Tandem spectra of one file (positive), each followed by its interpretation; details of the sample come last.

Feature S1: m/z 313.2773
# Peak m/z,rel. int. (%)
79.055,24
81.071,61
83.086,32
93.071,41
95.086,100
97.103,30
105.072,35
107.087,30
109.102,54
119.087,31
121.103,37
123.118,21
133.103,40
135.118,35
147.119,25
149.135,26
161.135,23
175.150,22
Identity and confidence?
Ion formula probably C19H37O3+. RT = 7.9 min.
Fragment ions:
  147.119: C11H15+ (loss of C8H22O3)
  135.118: C10H15+ (loss of C9H22O3)
  133.103: C10H13+ (loss of C9H24O3)
  123.118: C9H15+ (loss of C10H22O3)
  121.103: C9H13+ (loss of C10H24O3)
  119.087: C9H11+ (loss of C10H26O3)
  109.102: C8H13+
  107.087: C8H11+
  105.072: C8H9+
  97.103: C7H13+
  95.086: C7H11+
  93.071: C7H9+
  83.086: C6H11+
  81.071: C6H9+
  79.055: C6H7+

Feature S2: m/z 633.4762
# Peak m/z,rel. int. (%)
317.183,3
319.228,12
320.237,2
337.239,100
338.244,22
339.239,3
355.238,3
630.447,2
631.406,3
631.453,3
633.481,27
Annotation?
Ion formula probably C36H66NaO7+. A better scan would help confirm this. RT = 8.0 min

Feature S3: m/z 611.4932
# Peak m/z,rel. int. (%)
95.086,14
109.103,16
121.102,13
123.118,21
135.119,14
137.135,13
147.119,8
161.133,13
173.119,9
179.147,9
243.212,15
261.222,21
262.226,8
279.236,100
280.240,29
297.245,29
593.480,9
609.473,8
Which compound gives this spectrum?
Ion formula probably C36H67O7+. Another ion of the same compound would help confirm this. RT = 8.0 min.
Fragment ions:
  593.480: C36H65O6+ (loss of H2O)
  297.245: C18H33O3+
  261.222: C18H29O+
  243.212: C18H27+
  173.119: C9H17O3+
  161.133: C12H17+
  137.135: C10H17+
  135.119: C10H15+
  123.118: C9H15+
  121.102: C9H13+
  109.103: C8H13+
  95.086: C7H11+

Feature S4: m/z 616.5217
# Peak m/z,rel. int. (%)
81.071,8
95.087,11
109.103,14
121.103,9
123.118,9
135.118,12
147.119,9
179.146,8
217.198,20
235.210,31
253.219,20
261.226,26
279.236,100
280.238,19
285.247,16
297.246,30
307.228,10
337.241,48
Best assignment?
Ion formula probably C35H70NO7+. Some main peaks are unassigned, so the spectrum may be mixed. RT = 8.4 min

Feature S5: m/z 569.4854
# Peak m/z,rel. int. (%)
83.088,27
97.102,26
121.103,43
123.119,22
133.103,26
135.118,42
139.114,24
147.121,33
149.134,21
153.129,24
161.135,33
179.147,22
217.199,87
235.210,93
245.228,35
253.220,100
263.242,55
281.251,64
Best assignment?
Small ions: 153.129 C10H17O+, 149.134 C11H17+, 139.114 C9H15O+, 135.118 C10H15+, 123.119 C9H15+, 121.103 C9H13+, 97.102 C7H13+. Formula: undetermined. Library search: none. RT = 8.5 min

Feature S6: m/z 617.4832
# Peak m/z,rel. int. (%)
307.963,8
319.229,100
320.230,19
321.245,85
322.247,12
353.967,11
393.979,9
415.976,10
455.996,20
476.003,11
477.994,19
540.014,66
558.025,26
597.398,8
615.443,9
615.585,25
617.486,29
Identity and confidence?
Ion formula probably C36H66NaO6+. A better scan would help confirm this. RT = 8.8 min

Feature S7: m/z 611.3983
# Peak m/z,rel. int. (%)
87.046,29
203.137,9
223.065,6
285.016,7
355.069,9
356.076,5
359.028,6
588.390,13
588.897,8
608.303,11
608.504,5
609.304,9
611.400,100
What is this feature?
Likely siloxane background ion. A better scan would help confirm this. RT = 9.2 min

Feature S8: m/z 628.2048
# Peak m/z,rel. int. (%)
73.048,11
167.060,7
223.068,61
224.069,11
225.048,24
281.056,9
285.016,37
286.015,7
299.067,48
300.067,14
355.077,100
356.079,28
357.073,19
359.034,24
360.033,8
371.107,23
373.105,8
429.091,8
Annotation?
Likely siloxane background ion. RT = 9.2 min

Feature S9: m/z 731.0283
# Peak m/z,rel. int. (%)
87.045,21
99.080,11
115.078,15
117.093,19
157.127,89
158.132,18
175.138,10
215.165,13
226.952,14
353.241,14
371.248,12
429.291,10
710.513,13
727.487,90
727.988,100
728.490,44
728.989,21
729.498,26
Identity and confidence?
Small ions: 117.093 C6H13O2+, 87.045 C4H7O2+. Formula: undetermined. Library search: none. RT = 10.4 min

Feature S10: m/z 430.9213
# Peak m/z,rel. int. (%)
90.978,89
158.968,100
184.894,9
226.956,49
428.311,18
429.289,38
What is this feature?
Likely inorganic or metal-containing ion. RT = 11.0 min

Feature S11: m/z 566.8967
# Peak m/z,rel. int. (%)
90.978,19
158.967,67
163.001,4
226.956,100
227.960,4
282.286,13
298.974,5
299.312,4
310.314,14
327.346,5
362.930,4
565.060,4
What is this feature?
Likely inorganic or metal-containing ion. RT = 11.1 min

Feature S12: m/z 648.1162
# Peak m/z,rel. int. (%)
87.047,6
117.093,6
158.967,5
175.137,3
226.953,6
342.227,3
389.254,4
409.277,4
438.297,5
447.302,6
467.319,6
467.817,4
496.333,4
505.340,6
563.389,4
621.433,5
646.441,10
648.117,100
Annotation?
Likely inorganic or metal-containing ion. A better scan would help confirm this. RT = 11.3 min

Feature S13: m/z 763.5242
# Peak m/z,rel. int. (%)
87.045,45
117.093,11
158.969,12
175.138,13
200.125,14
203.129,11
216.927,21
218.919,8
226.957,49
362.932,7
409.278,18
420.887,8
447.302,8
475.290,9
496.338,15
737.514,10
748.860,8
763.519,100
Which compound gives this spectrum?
Small ions: 117.093 C6H13O2+, 87.045 C4H7O2+. Formula: undetermined. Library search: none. RT = 11.4 min

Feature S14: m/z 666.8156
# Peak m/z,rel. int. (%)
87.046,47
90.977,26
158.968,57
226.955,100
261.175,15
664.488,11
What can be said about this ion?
Likely inorganic or metal-containing ion. RT = 11.4 min

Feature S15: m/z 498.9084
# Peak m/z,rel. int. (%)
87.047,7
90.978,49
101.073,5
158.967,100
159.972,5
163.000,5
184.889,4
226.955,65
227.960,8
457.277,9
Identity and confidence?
Probably not a sample metabolite as such: salt cluster ion, C7H3O10F6Na6+. RT = 11.4 min

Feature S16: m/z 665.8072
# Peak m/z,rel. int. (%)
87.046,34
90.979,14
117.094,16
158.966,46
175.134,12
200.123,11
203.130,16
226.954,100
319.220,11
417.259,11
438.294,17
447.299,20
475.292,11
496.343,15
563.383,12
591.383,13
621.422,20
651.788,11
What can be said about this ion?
Likely inorganic or metal-containing ion. A better scan would help confirm this. RT = 11.4 min

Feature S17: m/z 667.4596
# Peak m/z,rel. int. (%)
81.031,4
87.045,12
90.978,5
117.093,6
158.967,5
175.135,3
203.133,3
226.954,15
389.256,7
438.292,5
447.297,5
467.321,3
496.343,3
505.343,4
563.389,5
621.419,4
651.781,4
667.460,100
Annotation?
Precursor loses C2H6O to 621.419. Small ions: 117.093 C6H13O2+, 87.045 C4H7O2+. Formula: undetermined. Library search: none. RT = 11.5 min

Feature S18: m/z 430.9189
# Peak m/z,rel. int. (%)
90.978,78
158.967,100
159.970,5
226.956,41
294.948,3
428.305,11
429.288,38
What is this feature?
Probably not a sample metabolite as such: salt cluster ion, C6H6O12Na7+. RT = 11.5 min

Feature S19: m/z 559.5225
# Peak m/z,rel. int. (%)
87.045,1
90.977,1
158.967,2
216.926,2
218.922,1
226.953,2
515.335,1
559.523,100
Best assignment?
Composition C34H68N2NaO2+; not identified further. Another ion of the same compound would help confirm this. RT = 11.6 min

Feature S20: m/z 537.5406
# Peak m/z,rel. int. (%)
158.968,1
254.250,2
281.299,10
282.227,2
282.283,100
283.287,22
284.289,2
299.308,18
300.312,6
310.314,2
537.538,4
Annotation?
Composition C34H69N2O2+; not identified further. Some main peaks are unassigned, so the spectrum may be mixed. RT = 11.6 min

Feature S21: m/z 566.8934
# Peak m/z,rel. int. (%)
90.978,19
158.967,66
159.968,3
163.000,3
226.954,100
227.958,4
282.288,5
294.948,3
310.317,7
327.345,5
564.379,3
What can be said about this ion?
Likely inorganic or metal-containing ion. RT = 11.7 min

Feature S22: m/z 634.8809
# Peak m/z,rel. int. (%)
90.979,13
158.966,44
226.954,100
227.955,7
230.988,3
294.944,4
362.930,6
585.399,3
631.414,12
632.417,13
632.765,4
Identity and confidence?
Likely inorganic or metal-containing ion. RT = 11.8 min

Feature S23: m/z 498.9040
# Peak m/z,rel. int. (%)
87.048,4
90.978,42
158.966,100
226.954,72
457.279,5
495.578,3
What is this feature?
Probably not a sample metabolite as such: salt cluster ion, C7H3O10F6Na6+. RT = 11.9 min

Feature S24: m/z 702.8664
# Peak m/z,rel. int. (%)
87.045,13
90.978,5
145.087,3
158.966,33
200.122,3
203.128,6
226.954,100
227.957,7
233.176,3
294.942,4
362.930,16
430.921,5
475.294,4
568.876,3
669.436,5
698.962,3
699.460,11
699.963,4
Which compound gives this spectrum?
Probably not a sample metabolite as such: salt cluster ion, C7H14O21P2Na9+. A better scan would help confirm this. RT = 11.9 min

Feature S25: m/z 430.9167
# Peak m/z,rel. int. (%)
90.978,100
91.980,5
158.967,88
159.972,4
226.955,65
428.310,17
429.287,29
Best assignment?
Probably not a sample metabolite as such: salt cluster ion, C6H6O12Na7+. RT = 12.1 min

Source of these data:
Species: Mus musculus
Instrument: maXis
Study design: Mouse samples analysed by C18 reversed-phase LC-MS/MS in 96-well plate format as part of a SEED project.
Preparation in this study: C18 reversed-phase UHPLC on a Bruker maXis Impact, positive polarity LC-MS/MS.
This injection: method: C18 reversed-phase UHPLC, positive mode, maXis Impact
Data set: SEED - select analysis files
Keywords: SEED
